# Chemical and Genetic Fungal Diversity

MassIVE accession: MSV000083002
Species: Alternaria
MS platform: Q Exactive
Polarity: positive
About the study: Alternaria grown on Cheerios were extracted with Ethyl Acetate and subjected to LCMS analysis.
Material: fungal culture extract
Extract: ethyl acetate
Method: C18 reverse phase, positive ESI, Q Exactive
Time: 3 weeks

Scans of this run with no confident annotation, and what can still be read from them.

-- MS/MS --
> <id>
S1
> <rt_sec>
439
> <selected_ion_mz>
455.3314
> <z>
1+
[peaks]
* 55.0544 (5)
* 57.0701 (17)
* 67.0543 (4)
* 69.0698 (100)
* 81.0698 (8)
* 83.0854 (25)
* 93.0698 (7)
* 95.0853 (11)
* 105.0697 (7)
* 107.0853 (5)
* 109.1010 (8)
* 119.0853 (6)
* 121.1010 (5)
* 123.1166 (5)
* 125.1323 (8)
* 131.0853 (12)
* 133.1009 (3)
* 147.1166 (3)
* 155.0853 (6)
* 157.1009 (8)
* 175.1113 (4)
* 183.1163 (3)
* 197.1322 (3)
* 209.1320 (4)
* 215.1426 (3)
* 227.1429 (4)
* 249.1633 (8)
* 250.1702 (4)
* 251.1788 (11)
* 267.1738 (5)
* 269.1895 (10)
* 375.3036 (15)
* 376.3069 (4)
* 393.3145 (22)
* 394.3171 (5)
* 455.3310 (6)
Small ions: 157.1009 C12H13+, 155.0853 C12H11+, 131.0853 C10H11+, 125.1323 C9H17+, 121.1010 C9H13+, 119.0853 C9H11+, 109.1010 C8H13+, 107.0853 C8H11+, 105.0697 C8H9+, 95.0853 C7H11+, 93.0698 C7H9+, 83.0854 C6H11+, 81.0698 C6H9+, 69.0698 C5H9+, 57.0701 C4H9+. Tentative formulas, best first: C33H43O+ 0.33. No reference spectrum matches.

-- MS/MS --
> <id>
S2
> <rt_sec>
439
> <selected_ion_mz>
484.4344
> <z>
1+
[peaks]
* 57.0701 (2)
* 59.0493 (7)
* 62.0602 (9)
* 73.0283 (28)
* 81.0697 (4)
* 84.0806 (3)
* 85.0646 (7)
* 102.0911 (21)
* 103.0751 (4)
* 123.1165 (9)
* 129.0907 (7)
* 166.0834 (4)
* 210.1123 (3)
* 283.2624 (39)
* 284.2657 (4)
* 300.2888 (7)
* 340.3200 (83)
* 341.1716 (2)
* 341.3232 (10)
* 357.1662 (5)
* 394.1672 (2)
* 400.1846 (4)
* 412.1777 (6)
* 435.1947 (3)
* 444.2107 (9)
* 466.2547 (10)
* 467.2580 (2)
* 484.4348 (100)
Tentative composition C29H58NO4+. (p = 0.88).
Peak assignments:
59.0493 = C3H7O+
62.0602 = C2H8NO+
73.0283 = C3H5O2+
81.0697 = C6H9+
84.0806 = C5H10N+
85.0646 = C5H9O+
102.0911 = C5H12NO+
103.0751 = C5H11O2+
123.1165 = C9H15+
129.0907 = C7H13O2+
283.2624 = C18H35O2+
300.2888 = C18H38NO2+
340.3200 = C21H42NO2+
484.4348 = C29H58NO4+ (precursor)

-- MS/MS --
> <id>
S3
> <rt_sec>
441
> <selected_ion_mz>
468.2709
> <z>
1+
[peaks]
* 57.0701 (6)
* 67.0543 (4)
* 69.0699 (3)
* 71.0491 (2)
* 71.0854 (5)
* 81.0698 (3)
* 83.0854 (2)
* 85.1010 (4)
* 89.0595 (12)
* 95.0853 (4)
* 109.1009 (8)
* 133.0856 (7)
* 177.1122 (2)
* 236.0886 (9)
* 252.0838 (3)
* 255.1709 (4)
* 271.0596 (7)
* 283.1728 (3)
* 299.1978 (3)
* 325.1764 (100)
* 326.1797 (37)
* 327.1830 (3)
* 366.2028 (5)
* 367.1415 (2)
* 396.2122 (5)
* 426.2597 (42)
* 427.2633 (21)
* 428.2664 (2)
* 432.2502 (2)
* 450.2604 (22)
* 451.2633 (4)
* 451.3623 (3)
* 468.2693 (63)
Tentative composition C26H39NNaO5+. (p = 0.59).
Peak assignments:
57.0701 = C4H9+
71.0854 = C5H11+
109.1009 = C8H13+
236.0886 = C10H15NNaO4+
325.1764 = C19H26NaO3+
366.2028 = C21H29NNaO3+
426.2597 = C24H37NNaO4+
450.2604 = C26H37NNaO4+
468.2693 = C26H39NNaO5+ (precursor)

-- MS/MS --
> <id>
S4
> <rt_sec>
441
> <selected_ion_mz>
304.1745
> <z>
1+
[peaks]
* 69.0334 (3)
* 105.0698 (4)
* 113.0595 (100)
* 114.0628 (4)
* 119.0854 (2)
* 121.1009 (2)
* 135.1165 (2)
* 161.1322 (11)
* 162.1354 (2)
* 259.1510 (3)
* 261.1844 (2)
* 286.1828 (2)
Tentatively C=C(C)C(=O)OCCOCCOCCOC(=O)C(=C)C (C14H22O6, [M+NH4]+). (p = 0.67).
Peak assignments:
113.0595 = C6H9O2+
161.1322 = C12H17+
Ranked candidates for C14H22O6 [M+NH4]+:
C=C(C)C(=O)OCCOCCOCCOC(=O)C(=C)C (67%)
other (33%)

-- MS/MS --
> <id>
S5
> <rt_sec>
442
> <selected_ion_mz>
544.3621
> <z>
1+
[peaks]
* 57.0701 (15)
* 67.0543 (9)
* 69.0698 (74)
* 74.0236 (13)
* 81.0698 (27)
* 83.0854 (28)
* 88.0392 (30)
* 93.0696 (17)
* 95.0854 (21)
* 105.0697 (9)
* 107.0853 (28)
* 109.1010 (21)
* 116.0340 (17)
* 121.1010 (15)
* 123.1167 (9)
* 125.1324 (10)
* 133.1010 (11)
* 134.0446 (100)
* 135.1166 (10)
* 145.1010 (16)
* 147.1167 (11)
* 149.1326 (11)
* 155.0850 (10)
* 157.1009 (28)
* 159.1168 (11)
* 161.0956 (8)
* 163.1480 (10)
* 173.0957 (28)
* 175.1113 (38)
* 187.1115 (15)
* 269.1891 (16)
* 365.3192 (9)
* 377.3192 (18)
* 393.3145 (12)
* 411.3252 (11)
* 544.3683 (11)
Tentative composition C32H50NO6+. This scan alone may not settle the call. (p = 0.89).
Peak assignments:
57.0701 = C4H9+
67.0543 = C5H7+
69.0698 = C5H9+
74.0236 = C2H4NO2+
81.0698 = C6H9+
83.0854 = C6H11+
88.0392 = C3H6NO2+
93.0696 = C7H9+
95.0854 = C7H11+
105.0697 = C8H9+
107.0853 = C8H11+
109.1010 = C8H13+
116.0340 = C4H6NO3+
121.1010 = C9H13+
123.1167 = C9H15+
125.1324 = C9H17+
133.1010 = C10H13+
134.0446 = C4H8NO4+
135.1166 = C10H15+
145.1010 = C11H13+
147.1167 = C11H15+
149.1326 = C11H17+
155.0850 = C12H11+
157.1009 = C12H13+
159.1168 = C12H15+
161.0956 = C11H13O+
163.1480 = C12H19+
173.0957 = C12H13O+
175.1113 = C12H15O+
187.1115 = C13H15O+
269.1891 = C19H25O+
365.3192 = C27H41+
377.3192 = C28H41+
393.3145 = C28H41O+
411.3252 = C28H43O2+
544.3683 = C32H50NO6+ (precursor)

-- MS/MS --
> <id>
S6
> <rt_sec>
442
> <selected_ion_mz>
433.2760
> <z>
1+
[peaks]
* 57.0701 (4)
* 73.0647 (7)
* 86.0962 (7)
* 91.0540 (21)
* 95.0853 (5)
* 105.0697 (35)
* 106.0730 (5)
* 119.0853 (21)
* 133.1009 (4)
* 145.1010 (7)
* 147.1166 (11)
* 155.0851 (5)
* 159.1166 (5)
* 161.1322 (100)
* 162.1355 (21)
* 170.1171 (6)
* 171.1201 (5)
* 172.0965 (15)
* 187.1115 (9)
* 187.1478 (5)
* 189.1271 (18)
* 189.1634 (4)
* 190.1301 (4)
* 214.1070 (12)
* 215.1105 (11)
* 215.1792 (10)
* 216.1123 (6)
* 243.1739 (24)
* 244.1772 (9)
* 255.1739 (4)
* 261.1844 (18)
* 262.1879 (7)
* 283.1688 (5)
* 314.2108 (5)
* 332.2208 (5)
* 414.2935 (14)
Small ions: 172.0965 C8H14NO3+, 170.1171 C9H16NO2+, 161.1322 C12H17+, 159.1166 C12H15+, 147.1166 C11H15+, 145.1010 C11H13+, 119.0853 C9H11+, 105.0697 C8H9+, 95.0853 C7H11+, 91.0540 C7H7+, 86.0962 C5H12N+, 73.0647 C4H9O+. Formula: undetermined. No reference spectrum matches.

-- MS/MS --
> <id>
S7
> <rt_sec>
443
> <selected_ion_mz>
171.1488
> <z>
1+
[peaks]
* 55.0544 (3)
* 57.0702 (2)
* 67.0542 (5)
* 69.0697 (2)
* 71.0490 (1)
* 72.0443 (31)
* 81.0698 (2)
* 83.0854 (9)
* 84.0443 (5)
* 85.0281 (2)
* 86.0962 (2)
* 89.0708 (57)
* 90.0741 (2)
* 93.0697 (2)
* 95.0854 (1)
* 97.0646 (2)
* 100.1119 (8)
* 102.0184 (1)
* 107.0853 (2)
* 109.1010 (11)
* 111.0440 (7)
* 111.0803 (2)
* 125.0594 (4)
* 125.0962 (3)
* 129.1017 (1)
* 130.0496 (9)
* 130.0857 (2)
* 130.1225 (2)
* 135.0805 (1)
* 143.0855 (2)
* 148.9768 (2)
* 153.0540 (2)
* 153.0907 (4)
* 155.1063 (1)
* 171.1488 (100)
Tentatively 3-Cyclohexyl-1,1-dimethylurea, CN(C)C(=O)NC1CCCCC1 (C9H18N2O, [M+H]+). (p = 0.60).
Peak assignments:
55.0544 = C4H7+
67.0542 = C5H7+
72.0443 = C3H6NO+
83.0854 = C6H11+
84.0443 = C4H6NO+
89.0708 = C3H9N2O+
100.1119 = C6H14N+
109.1010 = C8H13+
125.0962 = C8H13O+
171.1488 = C9H19N2O+ (precursor)
Ranked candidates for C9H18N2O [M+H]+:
3-Cyclohexyl-1,1-dimethylurea, CN(C)C(=O)NC1CCCCC1 (60%)
other (40%)

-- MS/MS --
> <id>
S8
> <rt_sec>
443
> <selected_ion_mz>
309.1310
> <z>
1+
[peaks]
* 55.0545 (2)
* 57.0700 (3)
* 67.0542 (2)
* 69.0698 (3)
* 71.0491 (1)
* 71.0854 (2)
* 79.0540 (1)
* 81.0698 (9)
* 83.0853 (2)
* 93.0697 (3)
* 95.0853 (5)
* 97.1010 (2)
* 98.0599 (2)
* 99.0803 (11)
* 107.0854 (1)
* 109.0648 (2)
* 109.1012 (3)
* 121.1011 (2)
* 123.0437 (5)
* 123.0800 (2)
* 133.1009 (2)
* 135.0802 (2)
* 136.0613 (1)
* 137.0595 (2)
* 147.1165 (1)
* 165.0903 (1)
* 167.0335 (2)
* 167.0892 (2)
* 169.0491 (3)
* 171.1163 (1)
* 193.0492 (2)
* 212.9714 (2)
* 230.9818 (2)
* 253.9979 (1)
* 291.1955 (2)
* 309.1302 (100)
Tentative composition C14H22NaO6+. This scan alone may not settle the call. (p = 0.71).
Peak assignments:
55.0545 = C4H7+
57.0700 = C4H9+
67.0542 = C5H7+
69.0698 = C5H9+
71.0491 = C4H7O+
71.0854 = C5H11+
79.0540 = C6H7+
81.0698 = C6H9+
83.0853 = C6H11+
93.0697 = C7H9+
95.0853 = C7H11+
97.1010 = C7H13+
99.0803 = C6H11O+
107.0854 = C8H11+
109.0648 = C7H9O+
109.1012 = C8H13+
121.1011 = C9H13+
123.0437 = C7H7O2+
123.0800 = C8H11O+
133.1009 = C10H13+
135.0802 = C9H11O+
137.0595 = C8H9O2+
147.1165 = C11H15+
165.0903 = C10H13O2+
167.0335 = C8H7O4+
169.0491 = C8H9O4+
171.1163 = C13H15+
309.1302 = C14H22NaO6+ (precursor)

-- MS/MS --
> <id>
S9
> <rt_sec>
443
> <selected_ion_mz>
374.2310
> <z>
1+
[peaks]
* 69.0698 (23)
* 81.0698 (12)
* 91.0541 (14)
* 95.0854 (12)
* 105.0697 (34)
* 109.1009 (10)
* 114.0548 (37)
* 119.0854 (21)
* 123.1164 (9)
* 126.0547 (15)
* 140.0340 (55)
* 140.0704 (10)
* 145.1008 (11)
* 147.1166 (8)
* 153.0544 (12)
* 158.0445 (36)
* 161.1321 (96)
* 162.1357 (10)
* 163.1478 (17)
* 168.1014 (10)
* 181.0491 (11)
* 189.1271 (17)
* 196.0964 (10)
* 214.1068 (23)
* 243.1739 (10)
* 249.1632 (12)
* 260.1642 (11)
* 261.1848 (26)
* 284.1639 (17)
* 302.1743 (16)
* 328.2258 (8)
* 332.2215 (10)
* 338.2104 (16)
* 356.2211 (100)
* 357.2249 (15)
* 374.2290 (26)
Tentatively Equisetin, CC=CC1C=CC2CC(C)CCC2C1(C)C(O)=C1C(=O)C(CO)N(C)C1=O (C22H31NO4, [M+H]+). (p = 0.50).
Peak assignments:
69.0698 = C5H9+
81.0698 = C6H9+
91.0541 = C7H7+
95.0854 = C7H11+
105.0697 = C8H9+
109.1009 = C8H13+
114.0548 = C5H8NO2+
119.0854 = C9H11+
123.1164 = C9H15+
126.0547 = C6H8NO2+
140.0340 = C6H6NO3+
140.0704 = C7H10NO2+
145.1008 = C11H13+
147.1166 = C11H15+
153.0544 = C8H9O3+
158.0445 = C6H8NO4+
161.1321 = C12H17+
163.1478 = C12H19+
168.1014 = C9H14NO2+
181.0491 = C9H9O4+
189.1271 = C13H17O+
196.0964 = C10H14NO3+
214.1068 = C10H16NO4+
243.1739 = C17H23O+
249.1632 = C19H21+
260.1642 = C16H22NO2+
261.1848 = C17H25O2+
284.1639 = C18H22NO2+
302.1743 = C18H24NO3+
328.2258 = C21H30NO2+
332.2215 = C20H30NO3+
338.2104 = C22H28NO2+
356.2211 = C22H30NO3+
374.2290 = C22H32NO4+ (precursor)
Ranked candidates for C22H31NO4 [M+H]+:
Equisetin, CC=CC1C=CC2CC(C)CCC2C1(C)C(O)=C1C(=O)C(CO)N(C)C1=O (50%)
CCC1C(C)=CC2CC(C)C(=O)C(CC)C2C1C(O)=C1C(=O)NC(C)C1=O (in silico) (5%)
other (45%)

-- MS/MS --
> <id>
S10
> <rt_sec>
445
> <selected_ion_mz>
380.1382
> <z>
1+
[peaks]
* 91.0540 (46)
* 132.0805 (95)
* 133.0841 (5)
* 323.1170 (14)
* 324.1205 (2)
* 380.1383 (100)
[M+H]+ of C24H17N3O2, probably Benzomalvin B, CN1C(=O)c2ccccc2-n2c(nc3ccccc3c2=O)C1=Cc1ccccc1. (p = 0.73).
Peak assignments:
91.0540 = C7H7+ benzyl/tropylium
132.0805 = C9H10N+
323.1170 = C22H15N2O+
380.1383 = C24H18N3O2+ (precursor)
Ranked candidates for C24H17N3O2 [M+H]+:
Benzomalvin B, CN1C(=O)c2ccccc2-n2c(nc3ccccc3c2=O)C1=Cc1ccccc1 (73%)
other (27%)

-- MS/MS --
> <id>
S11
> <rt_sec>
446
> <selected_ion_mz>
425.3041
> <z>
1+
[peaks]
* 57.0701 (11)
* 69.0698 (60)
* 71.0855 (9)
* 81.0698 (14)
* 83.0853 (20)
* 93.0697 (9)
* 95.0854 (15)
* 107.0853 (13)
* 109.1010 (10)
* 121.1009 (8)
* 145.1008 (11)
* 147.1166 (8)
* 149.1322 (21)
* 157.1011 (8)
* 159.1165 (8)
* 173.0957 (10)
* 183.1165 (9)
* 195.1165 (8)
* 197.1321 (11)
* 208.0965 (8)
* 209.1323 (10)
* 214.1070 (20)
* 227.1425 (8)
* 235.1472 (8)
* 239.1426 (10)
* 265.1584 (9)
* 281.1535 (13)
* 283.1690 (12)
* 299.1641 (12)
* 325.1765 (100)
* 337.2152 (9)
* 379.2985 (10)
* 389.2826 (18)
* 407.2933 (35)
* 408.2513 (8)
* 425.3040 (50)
Ion formula C28H41O3+; adduct and structure open. (p = 1.00).
Peak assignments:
57.0701 = C4H9+
69.0698 = C5H9+
71.0855 = C5H11+
81.0698 = C6H9+
83.0853 = C6H11+
93.0697 = C7H9+
95.0854 = C7H11+
107.0853 = C8H11+
109.1010 = C8H13+
121.1009 = C9H13+
145.1008 = C11H13+
147.1166 = C11H15+
149.1322 = C11H17+
157.1011 = C12H13+
159.1165 = C12H15+
173.0957 = C12H13O+
183.1165 = C14H15+
195.1165 = C15H15+
197.1321 = C15H17+
209.1323 = C16H17+
227.1425 = C16H19O+
235.1472 = C18H19+
239.1426 = C17H19O+
265.1584 = C19H21O+
281.1535 = C19H21O2+
283.1690 = C19H23O2+
299.1641 = C19H23O3+
337.2152 = C23H29O2+
379.2985 = C27H39O+
389.2826 = C28H37O+
407.2933 = C28H39O2+
425.3040 = C28H41O3+ (precursor)

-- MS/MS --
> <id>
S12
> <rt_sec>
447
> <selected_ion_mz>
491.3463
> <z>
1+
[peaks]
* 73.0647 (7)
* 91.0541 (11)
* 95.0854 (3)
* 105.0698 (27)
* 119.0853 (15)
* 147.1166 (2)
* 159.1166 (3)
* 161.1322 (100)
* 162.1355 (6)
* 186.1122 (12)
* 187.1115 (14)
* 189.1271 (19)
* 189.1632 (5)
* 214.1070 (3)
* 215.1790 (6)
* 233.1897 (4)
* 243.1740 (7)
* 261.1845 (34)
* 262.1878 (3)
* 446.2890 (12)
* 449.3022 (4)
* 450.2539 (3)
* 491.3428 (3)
Precursor loses C2H7N to 446.2890. Tentative formulas, best first: C28H47N2O5+ 0.71. Assuming C28H47N2O5+: fragment formulas: 446.2890 C26H40NO5+, 261.1845 C17H25O2+, 243.1740 C17H23O+, 215.1790 C16H23+, 189.1632 C14H21+, 189.1271 C13H17O+, 187.1115 C13H15O+, 186.1122 C9H16NO3+, 161.1322 C12H17+, 119.0853 C9H11+, 105.0698 C8H9+, 91.0541 C7H7+, 73.0647 C4H9O+. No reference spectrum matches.

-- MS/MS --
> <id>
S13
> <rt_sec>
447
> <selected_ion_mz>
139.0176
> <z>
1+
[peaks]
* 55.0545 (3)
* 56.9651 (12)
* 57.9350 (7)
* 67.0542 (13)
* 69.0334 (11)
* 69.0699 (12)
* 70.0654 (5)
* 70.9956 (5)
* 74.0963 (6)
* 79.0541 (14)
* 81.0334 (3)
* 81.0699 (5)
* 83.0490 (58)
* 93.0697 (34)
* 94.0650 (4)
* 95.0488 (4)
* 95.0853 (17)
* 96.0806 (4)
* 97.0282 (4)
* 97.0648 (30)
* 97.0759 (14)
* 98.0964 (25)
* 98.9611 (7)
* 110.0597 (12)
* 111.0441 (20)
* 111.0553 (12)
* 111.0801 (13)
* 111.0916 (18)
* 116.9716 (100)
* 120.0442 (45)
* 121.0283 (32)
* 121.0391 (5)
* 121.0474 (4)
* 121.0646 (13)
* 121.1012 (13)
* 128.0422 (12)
Formula: undetermined. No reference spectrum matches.

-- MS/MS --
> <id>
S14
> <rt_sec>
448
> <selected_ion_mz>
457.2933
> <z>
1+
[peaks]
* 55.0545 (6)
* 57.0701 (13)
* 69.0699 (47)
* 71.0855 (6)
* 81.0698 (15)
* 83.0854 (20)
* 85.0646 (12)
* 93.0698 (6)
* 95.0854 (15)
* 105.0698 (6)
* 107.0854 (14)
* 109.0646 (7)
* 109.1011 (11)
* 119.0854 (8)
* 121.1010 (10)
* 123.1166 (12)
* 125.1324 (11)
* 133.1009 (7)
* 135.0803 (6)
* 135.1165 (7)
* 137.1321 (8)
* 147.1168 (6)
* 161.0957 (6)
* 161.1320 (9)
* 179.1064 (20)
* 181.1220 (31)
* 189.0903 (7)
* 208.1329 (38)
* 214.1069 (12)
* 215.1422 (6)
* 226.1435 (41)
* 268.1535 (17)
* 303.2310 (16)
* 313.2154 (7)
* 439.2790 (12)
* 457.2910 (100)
Small ions: 161.1320 C12H17+, 147.1168 C11H15+, 137.1321 C10H17+, 135.1165 C10H15+, 135.0803 C9H11O+, 133.1009 C10H13+, 125.1324 C9H17+, 123.1166 C9H15+, 121.1010 C9H13+, 119.0854 C9H11+, 109.1011 C8H13+, 109.0646 C7H9O+, 107.0854 C8H11+, 105.0698 C8H9+, 95.0854 C7H11+, 93.0698 C7H9+, 85.0646 C5H9O+, 83.0854 C6H11+, 81.0698 C6H9+, 71.0855 C5H11+, 69.0699 C5H9+, 57.0701 C4H9+, 55.0545 C4H7+. Tentative formulas, best first: C22H42N4O4P+ 0.15. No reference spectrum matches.

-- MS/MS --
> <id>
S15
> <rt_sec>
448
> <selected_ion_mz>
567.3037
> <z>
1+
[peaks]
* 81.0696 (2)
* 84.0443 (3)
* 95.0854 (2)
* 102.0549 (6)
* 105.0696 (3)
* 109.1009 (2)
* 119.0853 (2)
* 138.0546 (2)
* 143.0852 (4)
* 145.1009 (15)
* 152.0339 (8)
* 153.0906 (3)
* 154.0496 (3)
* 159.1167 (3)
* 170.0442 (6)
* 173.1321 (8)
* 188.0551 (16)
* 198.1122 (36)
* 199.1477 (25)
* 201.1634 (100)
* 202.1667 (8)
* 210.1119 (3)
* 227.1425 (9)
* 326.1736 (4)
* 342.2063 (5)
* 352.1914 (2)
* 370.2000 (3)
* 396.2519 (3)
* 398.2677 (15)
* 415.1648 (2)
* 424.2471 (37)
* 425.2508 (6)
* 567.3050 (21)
Tentative composition C32H43N2O7+. (p = 0.58).
Peak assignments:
102.0549 = C4H8NO2+
145.1009 = C11H13+
152.0339 = C7H6NO3+
170.0442 = C7H8NO4+
173.1321 = C13H17+
188.0551 = C7H10NO5+
198.1122 = C10H16NO3+
199.1477 = C15H19+
201.1634 = C15H21+
227.1425 = C16H19O+
326.1736 = C20H24NO3+
342.2063 = C21H28NO3+
398.2677 = C25H36NO3+
424.2471 = C26H34NO4+
567.3050 = C32H43N2O7+ (precursor)

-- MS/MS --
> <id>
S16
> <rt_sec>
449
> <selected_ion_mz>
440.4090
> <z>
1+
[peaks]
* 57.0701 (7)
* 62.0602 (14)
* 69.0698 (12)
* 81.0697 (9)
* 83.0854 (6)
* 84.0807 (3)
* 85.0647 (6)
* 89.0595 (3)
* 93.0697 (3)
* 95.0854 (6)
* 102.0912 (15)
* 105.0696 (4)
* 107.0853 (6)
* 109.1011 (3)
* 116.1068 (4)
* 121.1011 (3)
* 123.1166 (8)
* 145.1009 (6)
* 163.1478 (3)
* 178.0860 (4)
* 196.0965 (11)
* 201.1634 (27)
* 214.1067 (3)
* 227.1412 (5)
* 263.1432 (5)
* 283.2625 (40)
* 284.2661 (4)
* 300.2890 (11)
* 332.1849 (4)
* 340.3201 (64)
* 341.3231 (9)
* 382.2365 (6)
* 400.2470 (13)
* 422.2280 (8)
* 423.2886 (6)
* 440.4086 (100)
Tentative composition C27H54NO3+. (p = 0.56).
Peak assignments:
57.0701 = C4H9+
62.0602 = C2H8NO+
69.0698 = C5H9+
81.0697 = C6H9+
83.0854 = C6H11+
84.0807 = C5H10N+
85.0647 = C5H9O+
93.0697 = C7H9+
95.0854 = C7H11+
102.0912 = C5H12NO+
105.0696 = C8H9+
107.0853 = C8H11+
109.1011 = C8H13+
116.1068 = C6H14NO+
121.1011 = C9H13+
123.1166 = C9H15+
145.1009 = C11H13+
163.1478 = C12H19+
201.1634 = C15H21+
283.2625 = C18H35O2+
300.2890 = C18H38NO2+
340.3201 = C21H42NO2+
440.4086 = C27H54NO3+ (precursor)
Ranked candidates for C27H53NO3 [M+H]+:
CCCCCCCCCCCCCCCC(=O)OCCN1C(C)(C)CC(O)CC1(C)C (in silico) (14%)
other (86%)
